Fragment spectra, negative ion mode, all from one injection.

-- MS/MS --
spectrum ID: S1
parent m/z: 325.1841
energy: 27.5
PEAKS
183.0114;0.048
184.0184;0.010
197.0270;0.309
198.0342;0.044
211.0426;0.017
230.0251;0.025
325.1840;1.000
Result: Best ion formula, uncertain: C18H29O3S-. The call may need more than this one scan.

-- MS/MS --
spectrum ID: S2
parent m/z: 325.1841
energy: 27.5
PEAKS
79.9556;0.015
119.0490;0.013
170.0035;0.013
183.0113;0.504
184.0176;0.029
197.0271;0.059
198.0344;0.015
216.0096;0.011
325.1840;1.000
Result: Best ion formula, uncertain: C18H29O3S-. The call may need more than this one scan.

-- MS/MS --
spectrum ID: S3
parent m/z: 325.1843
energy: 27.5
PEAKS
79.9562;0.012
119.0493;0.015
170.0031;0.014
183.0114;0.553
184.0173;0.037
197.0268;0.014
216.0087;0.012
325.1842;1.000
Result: Best ion formula, uncertain: C18H29O3S-. The call may need more than this one scan.

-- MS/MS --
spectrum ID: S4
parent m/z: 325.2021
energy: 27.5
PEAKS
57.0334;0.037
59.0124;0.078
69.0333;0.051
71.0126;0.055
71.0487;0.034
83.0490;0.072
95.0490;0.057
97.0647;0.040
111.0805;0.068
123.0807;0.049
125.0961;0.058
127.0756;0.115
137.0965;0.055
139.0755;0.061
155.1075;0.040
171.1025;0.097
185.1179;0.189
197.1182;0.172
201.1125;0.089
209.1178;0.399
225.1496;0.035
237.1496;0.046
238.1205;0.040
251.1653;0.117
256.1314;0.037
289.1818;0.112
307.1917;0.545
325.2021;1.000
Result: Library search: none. No confident formula. Losses from the precursor: H2O to 307.1917, 2 H2O to 289.1818.

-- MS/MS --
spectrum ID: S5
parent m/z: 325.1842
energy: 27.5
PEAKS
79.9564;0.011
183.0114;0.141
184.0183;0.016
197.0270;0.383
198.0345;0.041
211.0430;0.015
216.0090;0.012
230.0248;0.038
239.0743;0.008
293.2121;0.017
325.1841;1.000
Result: Best ion formula, uncertain: C18H29O3S-. The call may need more than this one scan.

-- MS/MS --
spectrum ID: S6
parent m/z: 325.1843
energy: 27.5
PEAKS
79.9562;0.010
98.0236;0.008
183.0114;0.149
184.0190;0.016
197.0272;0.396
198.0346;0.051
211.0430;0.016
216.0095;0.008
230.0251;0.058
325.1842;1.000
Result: Best ion formula, uncertain: C18H29O3S-. The call may need more than this one scan.

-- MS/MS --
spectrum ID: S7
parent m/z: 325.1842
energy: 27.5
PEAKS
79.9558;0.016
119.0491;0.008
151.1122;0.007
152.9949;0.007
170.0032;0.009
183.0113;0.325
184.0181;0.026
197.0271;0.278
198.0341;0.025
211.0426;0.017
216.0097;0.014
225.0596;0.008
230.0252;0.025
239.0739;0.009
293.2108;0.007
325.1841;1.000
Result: Best ion formula, uncertain: C18H29O3S-. The call may need more than this one scan.

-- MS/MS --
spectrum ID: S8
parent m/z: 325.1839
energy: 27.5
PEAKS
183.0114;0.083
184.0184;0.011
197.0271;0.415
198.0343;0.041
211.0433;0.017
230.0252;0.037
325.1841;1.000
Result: Best ion formula, uncertain: C18H29O3S-. The call may need more than this one scan.

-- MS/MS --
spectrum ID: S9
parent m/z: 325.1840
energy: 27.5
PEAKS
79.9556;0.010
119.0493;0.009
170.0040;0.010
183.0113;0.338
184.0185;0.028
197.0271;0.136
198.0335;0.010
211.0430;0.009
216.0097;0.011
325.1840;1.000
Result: Best ion formula, uncertain: C18H29O3S-. The call may need more than this one scan.

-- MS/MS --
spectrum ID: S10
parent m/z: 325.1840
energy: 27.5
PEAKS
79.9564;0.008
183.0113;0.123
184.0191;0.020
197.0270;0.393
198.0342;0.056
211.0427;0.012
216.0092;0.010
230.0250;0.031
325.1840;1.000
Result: Best ion formula, uncertain: C18H29O3S-. The call may need more than this one scan.

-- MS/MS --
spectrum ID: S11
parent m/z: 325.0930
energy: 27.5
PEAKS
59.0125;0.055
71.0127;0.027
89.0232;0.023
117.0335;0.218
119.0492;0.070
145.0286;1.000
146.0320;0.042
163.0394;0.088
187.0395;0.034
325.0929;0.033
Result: Best ion formula, uncertain: C15H17O8-. The call may need more than this one scan.

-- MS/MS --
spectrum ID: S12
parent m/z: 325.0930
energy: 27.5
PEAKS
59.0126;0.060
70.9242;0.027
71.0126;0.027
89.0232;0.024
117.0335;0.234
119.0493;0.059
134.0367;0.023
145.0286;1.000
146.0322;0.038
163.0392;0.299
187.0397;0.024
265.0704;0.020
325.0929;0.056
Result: Best ion formula, uncertain: C15H17O8-. The call may need more than this one scan.

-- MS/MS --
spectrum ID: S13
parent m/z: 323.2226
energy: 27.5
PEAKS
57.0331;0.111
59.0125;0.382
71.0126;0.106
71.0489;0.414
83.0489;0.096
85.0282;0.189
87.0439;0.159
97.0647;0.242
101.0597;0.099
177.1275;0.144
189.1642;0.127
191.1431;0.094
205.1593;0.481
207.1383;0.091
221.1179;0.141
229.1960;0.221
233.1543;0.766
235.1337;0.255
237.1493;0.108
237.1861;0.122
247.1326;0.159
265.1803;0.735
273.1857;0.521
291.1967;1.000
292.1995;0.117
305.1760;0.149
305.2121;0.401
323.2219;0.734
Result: Ion formula C19H31O4-; adduct and structure open.

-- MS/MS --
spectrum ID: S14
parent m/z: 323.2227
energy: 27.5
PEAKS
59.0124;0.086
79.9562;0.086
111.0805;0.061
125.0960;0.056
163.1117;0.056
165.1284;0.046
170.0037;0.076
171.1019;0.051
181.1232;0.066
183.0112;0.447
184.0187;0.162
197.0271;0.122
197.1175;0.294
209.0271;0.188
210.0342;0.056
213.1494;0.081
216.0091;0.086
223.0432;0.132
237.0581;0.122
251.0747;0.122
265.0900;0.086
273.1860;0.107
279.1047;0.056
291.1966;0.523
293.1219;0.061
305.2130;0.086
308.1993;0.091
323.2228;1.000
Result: Ion formula C19H31O4-; adduct and structure open.

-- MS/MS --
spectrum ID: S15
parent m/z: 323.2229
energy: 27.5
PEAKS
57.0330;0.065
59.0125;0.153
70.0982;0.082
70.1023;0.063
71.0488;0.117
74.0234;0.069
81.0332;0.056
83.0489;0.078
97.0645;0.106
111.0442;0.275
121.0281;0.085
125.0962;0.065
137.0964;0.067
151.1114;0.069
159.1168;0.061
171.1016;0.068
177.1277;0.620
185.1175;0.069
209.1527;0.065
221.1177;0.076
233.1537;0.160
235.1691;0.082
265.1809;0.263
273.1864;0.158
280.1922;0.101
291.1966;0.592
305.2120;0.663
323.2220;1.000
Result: Likely formula C19H32O4 ([M-H]-, ion C19H31O4-).

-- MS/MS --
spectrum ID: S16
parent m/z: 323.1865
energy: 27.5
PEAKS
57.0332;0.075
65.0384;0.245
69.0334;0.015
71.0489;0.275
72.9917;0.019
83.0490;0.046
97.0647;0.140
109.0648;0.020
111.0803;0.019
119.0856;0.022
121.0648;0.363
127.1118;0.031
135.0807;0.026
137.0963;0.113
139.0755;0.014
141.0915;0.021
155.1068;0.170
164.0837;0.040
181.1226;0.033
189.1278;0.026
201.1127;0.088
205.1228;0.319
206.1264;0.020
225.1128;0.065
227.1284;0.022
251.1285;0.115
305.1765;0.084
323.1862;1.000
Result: Ion formula C18H27O5-; adduct and structure open.

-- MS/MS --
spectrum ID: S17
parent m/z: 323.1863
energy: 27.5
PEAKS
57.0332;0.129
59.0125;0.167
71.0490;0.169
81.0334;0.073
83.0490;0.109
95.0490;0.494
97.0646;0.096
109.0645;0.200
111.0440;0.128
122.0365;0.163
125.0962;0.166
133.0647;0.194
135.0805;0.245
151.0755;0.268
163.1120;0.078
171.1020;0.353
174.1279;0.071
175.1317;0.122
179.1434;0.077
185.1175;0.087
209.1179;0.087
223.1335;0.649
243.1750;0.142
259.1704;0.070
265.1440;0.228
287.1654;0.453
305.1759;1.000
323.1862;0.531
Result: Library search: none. No confident formula. Losses from the precursor: H2O to 305.1759, 2 H2O to 287.1654. Small ions: 122.0365 C5H4N3O-.

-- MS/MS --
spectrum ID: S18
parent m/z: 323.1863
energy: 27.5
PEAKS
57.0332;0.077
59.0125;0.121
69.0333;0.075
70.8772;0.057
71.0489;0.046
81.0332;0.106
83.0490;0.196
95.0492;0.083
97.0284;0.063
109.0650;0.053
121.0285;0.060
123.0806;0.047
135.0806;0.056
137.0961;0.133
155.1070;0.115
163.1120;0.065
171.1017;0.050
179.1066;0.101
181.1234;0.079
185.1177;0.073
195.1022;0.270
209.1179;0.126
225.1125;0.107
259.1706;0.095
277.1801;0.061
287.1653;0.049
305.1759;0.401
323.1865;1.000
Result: Best ion formula, uncertain: C18H27O5-. The call may need more than this one scan.

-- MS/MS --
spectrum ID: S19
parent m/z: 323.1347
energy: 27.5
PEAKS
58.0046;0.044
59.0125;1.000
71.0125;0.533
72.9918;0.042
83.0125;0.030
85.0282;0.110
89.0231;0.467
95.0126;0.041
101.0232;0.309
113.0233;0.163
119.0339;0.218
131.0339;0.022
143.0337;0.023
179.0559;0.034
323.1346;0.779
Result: Best ion formula, uncertain: C13H23O9-. The call may need more than this one scan.

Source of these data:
Study organism: Cucurbita moschata
Acquired on: Q Exactive
Dataset: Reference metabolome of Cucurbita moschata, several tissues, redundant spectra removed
